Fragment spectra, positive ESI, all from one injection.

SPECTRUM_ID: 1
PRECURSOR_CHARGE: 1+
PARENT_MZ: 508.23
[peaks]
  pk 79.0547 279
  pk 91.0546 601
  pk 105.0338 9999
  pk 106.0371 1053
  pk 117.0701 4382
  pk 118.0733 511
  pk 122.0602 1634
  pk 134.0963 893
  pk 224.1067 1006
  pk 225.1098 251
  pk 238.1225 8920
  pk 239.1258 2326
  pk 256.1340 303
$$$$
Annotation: Likely Asperphenamate, O=C(NC(COC(=O)C(Cc1ccccc1)NC(=O)c1ccccc1)Cc1ccccc1)c1ccccc1 (C32H30N2O4, [M+H]+). Class: Carboxylic acids and derivatives. The selected precursor is its M+1 isotope peak. tR 323 s.

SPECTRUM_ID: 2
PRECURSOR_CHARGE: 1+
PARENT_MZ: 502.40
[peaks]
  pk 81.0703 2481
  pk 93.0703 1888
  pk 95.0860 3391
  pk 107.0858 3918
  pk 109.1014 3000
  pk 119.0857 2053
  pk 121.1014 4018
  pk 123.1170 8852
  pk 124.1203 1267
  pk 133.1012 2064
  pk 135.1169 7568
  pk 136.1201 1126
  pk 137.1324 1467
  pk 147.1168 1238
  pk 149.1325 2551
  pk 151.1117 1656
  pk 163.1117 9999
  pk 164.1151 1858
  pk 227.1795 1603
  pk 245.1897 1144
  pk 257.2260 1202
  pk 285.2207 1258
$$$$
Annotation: Low-mass fragments fit 163.1117 C11H15O+, 151.1117 C10H15O+, 149.1325 C11H17+, 147.1168 C11H15+, 137.1324 C10H17+, 135.1169 C10H15+, 133.1012 C10H13+, 123.1170 C9H15+, 119.0857 C9H11+, 109.1014 C8H13+, 107.0858 C8H11+, 95.0860 C7H11+, 93.0703 C7H9+, 81.0703 C6H9+. tR 333 s.

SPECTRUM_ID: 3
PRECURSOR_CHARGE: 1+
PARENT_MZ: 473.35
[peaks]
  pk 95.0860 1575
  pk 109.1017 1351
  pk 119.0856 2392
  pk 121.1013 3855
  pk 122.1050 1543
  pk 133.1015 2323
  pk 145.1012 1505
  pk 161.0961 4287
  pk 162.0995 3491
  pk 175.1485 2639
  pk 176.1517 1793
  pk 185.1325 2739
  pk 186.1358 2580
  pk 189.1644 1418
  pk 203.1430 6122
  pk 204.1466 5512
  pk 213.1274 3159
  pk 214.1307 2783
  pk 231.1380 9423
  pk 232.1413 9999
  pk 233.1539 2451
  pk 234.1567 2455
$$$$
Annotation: Low-mass fragments fit 145.1012 C11H13+, 133.1015 C10H13+, 119.0856 C9H11+, 109.1017 C8H13+, 95.0860 C7H11+. tR 320 s.

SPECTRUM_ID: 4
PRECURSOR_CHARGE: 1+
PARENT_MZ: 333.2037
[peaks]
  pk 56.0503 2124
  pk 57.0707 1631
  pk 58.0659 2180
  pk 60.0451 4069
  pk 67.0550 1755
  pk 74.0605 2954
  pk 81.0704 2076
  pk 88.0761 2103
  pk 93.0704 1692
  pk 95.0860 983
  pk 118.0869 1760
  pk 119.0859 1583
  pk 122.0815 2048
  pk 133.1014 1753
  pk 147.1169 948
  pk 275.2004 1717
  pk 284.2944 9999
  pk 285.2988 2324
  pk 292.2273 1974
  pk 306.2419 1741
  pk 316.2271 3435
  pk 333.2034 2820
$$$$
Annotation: Low-mass fragments fit 147.1169 C11H15+, 133.1014 C10H13+, 122.0815 C4H12NO3+, 119.0859 C9H11+, 118.0869 C5H12NO2+, 95.0860 C7H11+, 93.0704 C7H9+, 88.0761 C4H10NO+, 81.0704 C6H9+, 74.0605 C3H8NO+. tR 325 s.

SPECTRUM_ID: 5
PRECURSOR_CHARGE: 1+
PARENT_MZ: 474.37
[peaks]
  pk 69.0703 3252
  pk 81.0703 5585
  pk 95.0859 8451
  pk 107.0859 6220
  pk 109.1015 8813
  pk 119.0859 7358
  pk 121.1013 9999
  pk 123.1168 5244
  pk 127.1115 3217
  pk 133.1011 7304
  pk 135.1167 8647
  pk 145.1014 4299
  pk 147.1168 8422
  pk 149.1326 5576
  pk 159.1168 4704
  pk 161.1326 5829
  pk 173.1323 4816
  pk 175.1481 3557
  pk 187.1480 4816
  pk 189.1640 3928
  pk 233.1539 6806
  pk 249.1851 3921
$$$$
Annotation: Low-mass fragments fit 173.1323 C13H17+, 161.1326 C12H17+, 159.1168 C12H15+, 149.1326 C11H17+, 147.1168 C11H15+, 145.1014 C11H13+, 135.1167 C10H15+, 133.1011 C10H13+, 127.1115 C8H15O+, 123.1168 C9H15+, 119.0859 C9H11+, 109.1015 C8H13+, 107.0859 C8H11+, 95.0859 C7H11+, 81.0703 C6H9+, 69.0703 C5H9+. tR 360 s.

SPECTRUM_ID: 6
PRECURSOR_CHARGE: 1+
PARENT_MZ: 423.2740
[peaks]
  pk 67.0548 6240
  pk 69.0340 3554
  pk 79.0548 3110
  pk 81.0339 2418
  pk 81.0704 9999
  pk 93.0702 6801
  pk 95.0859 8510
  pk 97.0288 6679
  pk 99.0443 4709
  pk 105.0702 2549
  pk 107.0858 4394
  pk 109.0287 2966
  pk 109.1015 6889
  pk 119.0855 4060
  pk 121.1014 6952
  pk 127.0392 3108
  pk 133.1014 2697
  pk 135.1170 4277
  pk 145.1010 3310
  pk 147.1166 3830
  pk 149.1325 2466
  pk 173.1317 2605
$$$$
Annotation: Low-mass fragments fit 149.1325 C11H17+, 147.1166 C11H15+, 145.1010 C11H13+, 135.1170 C10H15+, 133.1014 C10H13+, 127.0392 C6H7O3+, 119.0855 C9H11+, 109.1015 C8H13+, 109.0287 C6H5O2+, 107.0858 C8H11+, 105.0702 C8H9+, 99.0443 C5H7O2+, 97.0288 C5H5O2+, 95.0859 C7H11+, 93.0702 C7H9+, 81.0704 C6H9+, 81.0339 C5H5O+, 79.0548 C6H7+, 69.0340 C4H5O+, 67.0548 C5H7+. tR 362 s.

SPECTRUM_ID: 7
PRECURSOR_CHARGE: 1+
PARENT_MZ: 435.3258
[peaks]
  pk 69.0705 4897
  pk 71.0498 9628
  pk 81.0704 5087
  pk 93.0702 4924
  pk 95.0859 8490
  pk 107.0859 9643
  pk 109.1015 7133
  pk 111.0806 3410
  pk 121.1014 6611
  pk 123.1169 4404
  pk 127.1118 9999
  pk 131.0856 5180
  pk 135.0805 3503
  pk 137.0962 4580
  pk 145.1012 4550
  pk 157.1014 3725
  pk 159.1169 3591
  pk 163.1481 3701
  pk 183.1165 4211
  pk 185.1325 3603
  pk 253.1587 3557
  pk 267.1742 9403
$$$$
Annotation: Low-mass fragments fit 163.1481 C12H19+, 159.1169 C12H15+, 157.1014 C12H13+, 145.1012 C11H13+, 137.0962 C9H13O+, 135.0805 C9H11O+, 131.0856 C10H11+, 127.1118 C8H15O+, 123.1169 C9H15+, 111.0806 C7H11O+, 109.1015 C8H13+, 107.0859 C8H11+, 95.0859 C7H11+, 93.0702 C7H9+, 81.0704 C6H9+. tR 357 s.

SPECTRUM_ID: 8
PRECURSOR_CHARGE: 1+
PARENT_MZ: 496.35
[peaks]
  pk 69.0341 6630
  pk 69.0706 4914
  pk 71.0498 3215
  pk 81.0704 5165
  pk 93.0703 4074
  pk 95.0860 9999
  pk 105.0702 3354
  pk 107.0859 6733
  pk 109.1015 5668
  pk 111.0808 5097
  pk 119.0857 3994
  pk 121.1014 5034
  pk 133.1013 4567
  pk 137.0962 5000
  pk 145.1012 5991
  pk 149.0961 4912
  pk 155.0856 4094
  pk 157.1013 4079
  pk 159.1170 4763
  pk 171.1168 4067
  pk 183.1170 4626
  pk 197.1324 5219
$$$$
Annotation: Low-mass fragments fit 171.1168 C13H15+, 159.1170 C12H15+, 157.1013 C12H13+, 155.0856 C12H11+, 149.0961 C10H13O+, 145.1012 C11H13+, 137.0962 C9H13O+, 133.1013 C10H13+, 119.0857 C9H11+, 111.0808 C7H11O+, 109.1015 C8H13+, 107.0859 C8H11+, 105.0702 C8H9+, 95.0860 C7H11+, 93.0703 C7H9+, 81.0704 C6H9+. tR 357 s.

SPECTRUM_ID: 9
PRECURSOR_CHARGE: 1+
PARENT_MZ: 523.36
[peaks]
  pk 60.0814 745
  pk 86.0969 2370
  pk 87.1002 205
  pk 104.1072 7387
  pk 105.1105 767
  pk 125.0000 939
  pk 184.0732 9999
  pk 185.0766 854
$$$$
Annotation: The ion is C26H53NO7P+. Class: Glycerophospholipids. The selected precursor is its M+1 isotope peak. tR 372 s.

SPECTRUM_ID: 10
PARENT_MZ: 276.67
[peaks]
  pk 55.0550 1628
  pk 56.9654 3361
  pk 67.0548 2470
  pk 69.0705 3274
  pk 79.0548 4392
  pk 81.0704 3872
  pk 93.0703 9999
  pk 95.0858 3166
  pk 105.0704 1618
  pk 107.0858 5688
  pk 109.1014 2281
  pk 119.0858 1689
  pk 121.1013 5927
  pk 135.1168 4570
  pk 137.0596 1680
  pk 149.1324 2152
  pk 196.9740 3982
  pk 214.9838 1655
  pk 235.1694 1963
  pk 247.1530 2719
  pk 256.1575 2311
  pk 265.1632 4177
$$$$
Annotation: Low-mass fragments fit 69.0705 C5H9+, 67.0548 C5H7+. tR 365 s.

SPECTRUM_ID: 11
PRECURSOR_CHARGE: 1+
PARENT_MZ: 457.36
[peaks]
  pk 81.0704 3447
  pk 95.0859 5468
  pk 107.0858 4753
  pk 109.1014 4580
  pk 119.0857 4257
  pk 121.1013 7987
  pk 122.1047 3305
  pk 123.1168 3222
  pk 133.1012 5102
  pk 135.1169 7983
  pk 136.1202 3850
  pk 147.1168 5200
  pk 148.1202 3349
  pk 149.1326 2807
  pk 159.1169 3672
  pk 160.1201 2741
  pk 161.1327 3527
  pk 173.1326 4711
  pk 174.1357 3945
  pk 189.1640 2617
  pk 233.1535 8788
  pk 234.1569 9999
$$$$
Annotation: Low-mass fragments fit 174.1357 C6H16N5O+, 173.1326 C13H17+, 161.1327 C12H17+, 159.1169 C12H15+, 149.1326 C11H17+, 147.1168 C11H15+, 135.1169 C10H15+, 133.1012 C10H13+, 123.1168 C9H15+, 119.0857 C9H11+, 109.1014 C8H13+, 107.0858 C8H11+, 95.0859 C7H11+, 81.0704 C6H9+. tR 360 s.

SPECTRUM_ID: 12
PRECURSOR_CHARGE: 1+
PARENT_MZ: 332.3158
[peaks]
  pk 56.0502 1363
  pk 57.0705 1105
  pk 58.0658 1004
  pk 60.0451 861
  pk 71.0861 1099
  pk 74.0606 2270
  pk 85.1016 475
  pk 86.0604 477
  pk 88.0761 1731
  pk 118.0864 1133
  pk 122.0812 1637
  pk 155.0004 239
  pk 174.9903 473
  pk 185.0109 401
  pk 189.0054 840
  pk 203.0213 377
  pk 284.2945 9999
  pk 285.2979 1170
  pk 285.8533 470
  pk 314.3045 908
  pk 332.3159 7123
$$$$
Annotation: Low-mass fragments fit 122.0812 C4H12NO3+, 118.0864 C5H12NO2+, 88.0761 C4H10NO+, 74.0606 C3H8NO+, 71.0861 C5H11+. tR 324 s.

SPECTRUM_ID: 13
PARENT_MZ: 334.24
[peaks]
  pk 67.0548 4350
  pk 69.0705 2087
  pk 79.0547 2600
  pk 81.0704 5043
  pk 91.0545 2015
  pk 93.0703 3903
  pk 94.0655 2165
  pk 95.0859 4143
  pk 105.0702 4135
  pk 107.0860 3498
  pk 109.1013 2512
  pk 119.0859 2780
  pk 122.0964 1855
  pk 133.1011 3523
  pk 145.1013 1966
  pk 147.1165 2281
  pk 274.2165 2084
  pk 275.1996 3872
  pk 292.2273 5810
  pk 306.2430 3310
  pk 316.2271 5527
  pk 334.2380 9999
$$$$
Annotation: Low-mass fragments fit 133.1011 C10H13+, 122.0964 C8H12N+, 119.0859 C9H11+, 109.1013 C8H13+, 107.0860 C8H11+, 105.0702 C8H9+, 95.0859 C7H11+, 94.0655 C6H8N+, 93.0703 C7H9+, 91.0545 C7H7+, 81.0704 C6H9+, 79.0547 C6H7+, 67.0548 C5H7+. Commonly read as 91.0545 (benzyl or tropylium), though other structures fit. tR 326 s.

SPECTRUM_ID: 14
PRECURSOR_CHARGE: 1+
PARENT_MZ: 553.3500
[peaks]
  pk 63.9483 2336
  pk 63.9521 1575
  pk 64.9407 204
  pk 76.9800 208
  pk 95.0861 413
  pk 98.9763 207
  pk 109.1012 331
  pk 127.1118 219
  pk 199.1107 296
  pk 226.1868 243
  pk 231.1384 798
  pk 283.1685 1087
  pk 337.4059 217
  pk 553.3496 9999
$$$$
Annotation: Low-mass fragments fit 127.1118 C8H15O+, 109.1012 C8H13+, 95.0861 C7H11+. tR 334 s.

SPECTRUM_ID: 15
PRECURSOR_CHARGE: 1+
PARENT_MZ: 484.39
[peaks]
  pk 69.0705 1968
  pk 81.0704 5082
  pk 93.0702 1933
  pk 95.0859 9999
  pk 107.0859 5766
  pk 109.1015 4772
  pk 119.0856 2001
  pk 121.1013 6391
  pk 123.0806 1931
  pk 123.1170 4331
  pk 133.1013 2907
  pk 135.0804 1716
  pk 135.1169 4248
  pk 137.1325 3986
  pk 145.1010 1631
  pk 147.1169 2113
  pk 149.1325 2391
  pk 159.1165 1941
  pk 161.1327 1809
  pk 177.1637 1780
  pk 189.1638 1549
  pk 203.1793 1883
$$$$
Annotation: Low-mass fragments fit 161.1327 C12H17+, 149.1325 C11H17+, 147.1169 C11H15+, 145.1010 C11H13+, 137.1325 C10H17+, 135.1169 C10H15+, 135.0804 C9H11O+, 133.1013 C10H13+, 123.1170 C9H15+, 123.0806 C8H11O+, 119.0856 C9H11+, 109.1015 C8H13+, 107.0859 C8H11+, 95.0859 C7H11+, 93.0702 C7H9+, 81.0704 C6H9+, 69.0705 C5H9+. tR 333 s.

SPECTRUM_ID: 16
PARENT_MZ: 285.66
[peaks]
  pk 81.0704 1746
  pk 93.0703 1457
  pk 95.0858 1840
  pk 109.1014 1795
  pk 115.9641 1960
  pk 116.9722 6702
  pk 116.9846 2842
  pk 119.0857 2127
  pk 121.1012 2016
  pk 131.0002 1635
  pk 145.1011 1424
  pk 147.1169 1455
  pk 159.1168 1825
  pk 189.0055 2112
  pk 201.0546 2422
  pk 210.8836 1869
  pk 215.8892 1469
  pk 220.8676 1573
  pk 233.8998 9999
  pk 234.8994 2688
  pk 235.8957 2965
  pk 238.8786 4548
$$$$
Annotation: Low-mass fragments fit 81.0704 C6H9+. tR 361 s.

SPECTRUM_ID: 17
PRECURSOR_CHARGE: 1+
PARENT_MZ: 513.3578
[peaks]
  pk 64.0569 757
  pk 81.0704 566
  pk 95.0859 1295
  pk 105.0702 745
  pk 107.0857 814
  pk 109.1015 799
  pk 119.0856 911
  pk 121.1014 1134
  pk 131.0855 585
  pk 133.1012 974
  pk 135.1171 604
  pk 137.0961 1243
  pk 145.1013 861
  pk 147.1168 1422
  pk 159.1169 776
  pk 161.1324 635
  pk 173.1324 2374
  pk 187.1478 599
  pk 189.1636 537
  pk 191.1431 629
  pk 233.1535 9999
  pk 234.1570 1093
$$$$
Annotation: Low-mass fragments fit 173.1324 C13H17+, 161.1324 C12H17+, 159.1169 C12H15+, 147.1168 C11H15+, 145.1013 C11H13+, 137.0961 C9H13O+, 135.1171 C10H15+, 133.1012 C10H13+, 131.0855 C10H11+, 119.0856 C9H11+, 109.1015 C8H13+, 107.0857 C8H11+, 105.0702 C8H9+, 95.0859 C7H11+, 81.0704 C6H9+. tR 331 s.

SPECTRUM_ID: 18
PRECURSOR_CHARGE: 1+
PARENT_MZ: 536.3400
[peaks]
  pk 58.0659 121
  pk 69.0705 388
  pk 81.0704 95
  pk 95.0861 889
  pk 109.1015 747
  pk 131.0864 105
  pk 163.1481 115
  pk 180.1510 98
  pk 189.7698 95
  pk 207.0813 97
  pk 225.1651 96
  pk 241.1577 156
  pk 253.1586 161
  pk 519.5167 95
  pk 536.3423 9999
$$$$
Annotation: Low-mass fragments fit 163.1481 C12H19+, 109.1015 C8H13+, 95.0861 C7H11+, 81.0704 C6H9+, 69.0705 C5H9+. tR 357 s.

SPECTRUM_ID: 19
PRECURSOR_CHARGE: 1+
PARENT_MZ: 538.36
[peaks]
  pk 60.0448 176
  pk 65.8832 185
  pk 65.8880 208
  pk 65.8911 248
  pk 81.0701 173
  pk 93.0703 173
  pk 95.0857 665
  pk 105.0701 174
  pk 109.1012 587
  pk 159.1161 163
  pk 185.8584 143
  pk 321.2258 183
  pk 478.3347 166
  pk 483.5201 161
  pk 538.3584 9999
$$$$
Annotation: Low-mass fragments fit 109.1012 C8H13+, 105.0701 C8H9+, 95.0857 C7H11+, 93.0703 C7H9+, 81.0701 C6H9+, 60.0448 C2H6NO+. tR 370 s.

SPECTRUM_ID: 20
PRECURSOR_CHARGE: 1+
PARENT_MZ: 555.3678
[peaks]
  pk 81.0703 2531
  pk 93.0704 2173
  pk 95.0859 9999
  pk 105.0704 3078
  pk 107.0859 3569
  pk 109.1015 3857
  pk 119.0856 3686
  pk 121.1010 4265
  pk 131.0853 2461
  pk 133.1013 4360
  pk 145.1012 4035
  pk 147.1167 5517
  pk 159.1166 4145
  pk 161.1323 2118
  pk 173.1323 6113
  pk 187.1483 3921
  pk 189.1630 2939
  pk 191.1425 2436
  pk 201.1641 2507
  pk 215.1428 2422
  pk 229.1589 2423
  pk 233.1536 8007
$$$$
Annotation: Low-mass fragments fit 173.1323 C13H17+, 161.1323 C12H17+, 159.1166 C12H15+, 147.1167 C11H15+, 145.1012 C11H13+, 133.1013 C10H13+, 131.0853 C10H11+, 119.0856 C9H11+, 109.1015 C8H13+, 107.0859 C8H11+, 105.0704 C8H9+, 95.0859 C7H11+, 93.0704 C7H9+, 81.0703 C6H9+. tR 372 s.

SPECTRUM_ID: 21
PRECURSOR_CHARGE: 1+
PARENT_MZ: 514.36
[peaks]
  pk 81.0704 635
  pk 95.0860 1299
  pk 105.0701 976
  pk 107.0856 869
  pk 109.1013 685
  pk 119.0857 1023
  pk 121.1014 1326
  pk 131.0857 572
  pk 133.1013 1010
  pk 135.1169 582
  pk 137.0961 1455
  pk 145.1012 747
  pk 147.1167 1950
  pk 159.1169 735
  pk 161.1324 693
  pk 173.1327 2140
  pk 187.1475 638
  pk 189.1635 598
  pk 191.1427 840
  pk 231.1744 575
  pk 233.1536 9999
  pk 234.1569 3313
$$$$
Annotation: The ion is C32H49O5+. The selected precursor is its M+1 isotope peak. tR 331 s.

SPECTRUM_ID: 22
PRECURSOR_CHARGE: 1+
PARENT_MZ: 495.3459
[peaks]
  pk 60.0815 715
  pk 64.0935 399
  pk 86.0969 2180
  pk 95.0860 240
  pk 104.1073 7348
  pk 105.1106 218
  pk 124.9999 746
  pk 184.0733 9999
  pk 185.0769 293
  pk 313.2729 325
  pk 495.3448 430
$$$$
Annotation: Low-mass fragments fit 104.1073 C5H14NO+, 86.0969 C5H12N+. Commonly read as 104.1073 (choline), though other structures fit. tR 361 s.

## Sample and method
Organism or sample type: Euphorbiaceae
Mass spectrometer: Q-Exactive Plus
Preparation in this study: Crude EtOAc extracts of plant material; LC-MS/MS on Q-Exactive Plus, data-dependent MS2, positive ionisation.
Method: Q-Exactive Plus, ddMS2, positive mode
Setting: New Caledonia
Extract: ethyl acetate
Material: plant crude extract
Data set: New Caledonian Euphorbiaceae part2
